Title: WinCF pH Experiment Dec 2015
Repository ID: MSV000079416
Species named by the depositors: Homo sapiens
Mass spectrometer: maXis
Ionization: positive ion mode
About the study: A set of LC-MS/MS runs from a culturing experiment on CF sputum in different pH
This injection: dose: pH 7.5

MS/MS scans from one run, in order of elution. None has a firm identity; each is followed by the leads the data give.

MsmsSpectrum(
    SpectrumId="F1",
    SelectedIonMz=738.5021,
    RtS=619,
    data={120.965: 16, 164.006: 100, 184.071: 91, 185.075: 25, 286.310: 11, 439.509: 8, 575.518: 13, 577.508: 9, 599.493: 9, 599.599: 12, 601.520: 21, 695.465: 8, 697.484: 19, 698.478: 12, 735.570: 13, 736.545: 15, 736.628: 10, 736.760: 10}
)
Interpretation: Ion formula probably C39H74NNaO8P+. Class: Glycerophospholipids. This ion alone may not settle the call. Confidence 0.86.
Assigned peaks: 164.006 = C6H5NaO4+• | 286.310 = C18H40NO+

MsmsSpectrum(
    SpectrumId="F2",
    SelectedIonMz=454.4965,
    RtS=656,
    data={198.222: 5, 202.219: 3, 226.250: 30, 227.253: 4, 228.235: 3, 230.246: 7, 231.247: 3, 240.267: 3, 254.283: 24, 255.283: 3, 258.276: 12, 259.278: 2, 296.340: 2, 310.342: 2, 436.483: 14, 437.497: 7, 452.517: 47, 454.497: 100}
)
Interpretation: Ion formula C30H64NO+; adduct and structure open. This scan alone may not settle the call.

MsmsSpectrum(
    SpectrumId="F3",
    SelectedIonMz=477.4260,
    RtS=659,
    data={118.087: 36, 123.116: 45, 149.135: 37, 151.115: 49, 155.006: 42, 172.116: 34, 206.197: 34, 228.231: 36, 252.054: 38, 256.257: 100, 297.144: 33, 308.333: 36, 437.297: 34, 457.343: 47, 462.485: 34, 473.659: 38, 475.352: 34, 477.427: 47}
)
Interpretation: Low-mass fragments fit 123.116 C9H15+, 118.087 C5H12NO2+.
